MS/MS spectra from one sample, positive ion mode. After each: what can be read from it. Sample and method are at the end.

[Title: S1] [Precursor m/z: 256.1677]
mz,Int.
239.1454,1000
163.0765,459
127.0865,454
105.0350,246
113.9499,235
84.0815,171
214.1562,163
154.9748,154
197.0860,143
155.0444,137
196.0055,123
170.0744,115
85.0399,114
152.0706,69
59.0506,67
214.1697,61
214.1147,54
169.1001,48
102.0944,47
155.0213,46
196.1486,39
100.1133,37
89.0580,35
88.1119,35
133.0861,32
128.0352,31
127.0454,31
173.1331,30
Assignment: Fragments with one fitting formula: 85.0399 C3H5N2O+, 84.0815 C5H10N+. Often a marker: 84.0815 (lysine or pipecolate immonium); isomers are possible. Observed at 204 s.

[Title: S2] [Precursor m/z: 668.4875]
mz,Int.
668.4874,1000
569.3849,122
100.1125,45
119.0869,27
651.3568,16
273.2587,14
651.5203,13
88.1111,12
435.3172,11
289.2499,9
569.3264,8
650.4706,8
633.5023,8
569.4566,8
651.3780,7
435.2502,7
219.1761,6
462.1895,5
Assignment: Fragments with one fitting formula: 100.1125 C6H14N+, 88.1111 C5H14N+. Observed at 206 s.

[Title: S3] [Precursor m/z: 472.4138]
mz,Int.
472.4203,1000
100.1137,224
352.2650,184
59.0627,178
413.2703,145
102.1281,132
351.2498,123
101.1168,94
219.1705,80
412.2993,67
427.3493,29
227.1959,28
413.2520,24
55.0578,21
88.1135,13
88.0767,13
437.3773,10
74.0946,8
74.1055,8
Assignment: Fragments with one fitting formula: 102.1281 C6H16N+, 88.0767 C4H10NO+. Observed at 246 s.

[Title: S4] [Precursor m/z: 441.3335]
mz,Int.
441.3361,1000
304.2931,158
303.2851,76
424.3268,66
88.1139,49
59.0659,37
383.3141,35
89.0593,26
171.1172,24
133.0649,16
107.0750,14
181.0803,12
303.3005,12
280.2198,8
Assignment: Ion formula C27H46NaO3+; adduct and structure open. This ion alone may not settle the call. Observed at 239 s.

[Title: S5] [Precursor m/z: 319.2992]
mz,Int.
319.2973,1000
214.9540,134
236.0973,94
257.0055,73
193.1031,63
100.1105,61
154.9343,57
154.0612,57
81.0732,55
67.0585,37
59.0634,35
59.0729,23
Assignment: Ion formula probably C22H39O+. A better scan would help confirm this. Observed at 228 s.

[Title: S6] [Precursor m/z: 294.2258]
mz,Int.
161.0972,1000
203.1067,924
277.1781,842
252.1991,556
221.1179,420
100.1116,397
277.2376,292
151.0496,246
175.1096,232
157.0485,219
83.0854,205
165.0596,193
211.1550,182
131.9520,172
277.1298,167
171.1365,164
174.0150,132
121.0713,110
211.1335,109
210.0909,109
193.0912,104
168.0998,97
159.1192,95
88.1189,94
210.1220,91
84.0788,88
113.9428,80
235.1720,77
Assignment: Fragments with one fitting formula: 100.1116 C6H14N+, 83.0854 C6H11+. Observed at 203 s.

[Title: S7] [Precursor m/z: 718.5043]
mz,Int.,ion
718.4986,1000,precursor
184.0733,144,C5H15NO4P+
673.3509,16,
Assignment: Tentatively the lipid PS O-32:2 (C38H72NO9P, [M+H]+). A better scan would help confirm this. Estimated probability 0.63. Observed at 214 s.

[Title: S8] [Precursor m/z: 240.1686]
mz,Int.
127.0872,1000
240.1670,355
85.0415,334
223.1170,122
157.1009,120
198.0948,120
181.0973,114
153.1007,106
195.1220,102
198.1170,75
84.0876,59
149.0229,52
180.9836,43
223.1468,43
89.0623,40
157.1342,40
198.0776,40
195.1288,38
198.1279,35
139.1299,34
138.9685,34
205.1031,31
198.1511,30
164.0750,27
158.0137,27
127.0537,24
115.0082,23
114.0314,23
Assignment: Unknown. Observed at 231 s.

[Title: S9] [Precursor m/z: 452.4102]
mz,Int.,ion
417.3728,1000,C28H49O2+ (H2O + NH3 lost)
435.3794,703,
452.4159,165,
239.1486,143,
435.3504,105,
174.1473,86,
305.2457,61,
133.0891,53,
100.1108,51,
89.0621,37,
399.3756,35,
394.2426,35,
381.3486,34,
353.2387,33,
156.1332,33,
337.2668,32,
297.2562,30,
135.1215,25,
365.1889,25,
353.2135,25,
353.3169,25,
127.0857,25,
321.2719,23,
277.2410,22,
245.2256,20,
Assignment: Ion formula probably C28H54NO3+. This ion alone may not settle the call. Estimated probability 0.56. Observed at 236 s.

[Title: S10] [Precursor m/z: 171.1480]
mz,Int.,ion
171.1504,1000,precursor
129.1033,106,C6H13N2O+ (C3H6 lost)
88.0749,80,C4H10NO+ (C5H9N lost)
89.0724,65,
72.0443,57,C3H6NO+ (C6H13N lost)
55.0569,45,
58.0681,43,
129.0615,41,
125.0954,36,C8H13O+ (CH6N2 lost)
84.0816,30,C5H10N+ (C4H9NO lost)
72.0528,28,
59.0648,19,
112.0371,17,
89.0778,15,
83.0910,15,
93.0563,8,
Assignment: C9H19N2O+; most likely C9H18N2O as [M+H]+. No structure assigned. A better scan would help confirm this. Estimated probability 0.81. Observed at 207 s.
Chance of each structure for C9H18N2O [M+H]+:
- 3-Cyclohexyl-1,1-dimethylurea, CN(C)C(=O)NC1CCCCC1: 0.23
- N,N,4,4,6-pentamethyl-5,6-dihydro-1,3-oxazin-2-amine, CC1CC(C)(C)N=C(N(C)C)O1: 0.03
- none of these: 0.74

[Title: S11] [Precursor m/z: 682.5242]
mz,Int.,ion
682.5235,1000,precursor
493.3883,549,C30H53O5+
622.3130,404,
383.2415,336,C21H35O6+
566.2497,60,
510.1885,53,
621.3097,42,
609.2755,37,
509.1846,24,
155.1069,23,C9H15O2+
665.3377,22,
565.2465,16,
553.2110,13,
454.1250,11,
Assignment: Ion formula probably C39H72NO8+. Observed at 293 s.

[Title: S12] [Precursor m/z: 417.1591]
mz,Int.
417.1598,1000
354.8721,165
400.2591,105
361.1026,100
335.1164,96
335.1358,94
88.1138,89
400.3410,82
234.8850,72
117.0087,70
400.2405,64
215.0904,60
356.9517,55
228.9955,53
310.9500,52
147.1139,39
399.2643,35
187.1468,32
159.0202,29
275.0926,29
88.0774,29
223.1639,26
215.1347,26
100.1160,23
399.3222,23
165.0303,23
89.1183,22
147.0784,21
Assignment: No annotation. Observed at 234 s.

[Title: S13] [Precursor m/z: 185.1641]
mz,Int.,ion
185.1642,1000,precursor
84.0817,593,C5H10N+
126.0910,372,C7H12NO+ (C3H9N lost)
58.0680,98,
102.9725,94,
143.0766,92,
144.0570,88,
143.0454,82,
167.1494,81,
100.1163,79,
125.0248,66,
59.0617,65,
83.0008,57,
108.0845,57,
167.0709,53,
84.0450,51,C4H6NO+
101.0366,49,
102.0894,48,
101.1086,48,
83.9970,36,
84.0032,34,
157.0198,30,
157.1312,30,
85.1086,29,
102.0066,24,
85.0650,22,
141.0621,19,
102.1085,16,
Assignment: Ion formula probably C10H21N2O+. Estimated probability 0.80. Observed at 233 s.

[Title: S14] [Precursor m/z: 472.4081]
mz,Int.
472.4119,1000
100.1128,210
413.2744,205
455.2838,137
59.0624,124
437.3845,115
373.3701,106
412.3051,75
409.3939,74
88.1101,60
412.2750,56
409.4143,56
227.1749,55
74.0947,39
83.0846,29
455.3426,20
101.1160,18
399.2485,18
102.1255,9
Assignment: Fragments with one fitting formula: 100.1128 C6H14N+, 83.0846 C6H11+. Observed at 231 s.

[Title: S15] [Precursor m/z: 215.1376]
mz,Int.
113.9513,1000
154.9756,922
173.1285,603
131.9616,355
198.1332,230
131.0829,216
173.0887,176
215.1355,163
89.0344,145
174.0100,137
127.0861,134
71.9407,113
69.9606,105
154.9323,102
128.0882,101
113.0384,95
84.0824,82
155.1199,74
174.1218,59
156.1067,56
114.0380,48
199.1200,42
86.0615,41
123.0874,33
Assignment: Ion formula probably C10H19N2O3+. This ion alone may not settle the call. Some main peaks are unassigned, so the spectrum may be mixed. Observed at 235 s.

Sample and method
Source: Homo sapiens
Run details: material: plasma; treatment: peak exercise; clinical group: scleroderma, low risk of PAH; method: reversed-phase LC-MS, positive mode, QTOF
Project: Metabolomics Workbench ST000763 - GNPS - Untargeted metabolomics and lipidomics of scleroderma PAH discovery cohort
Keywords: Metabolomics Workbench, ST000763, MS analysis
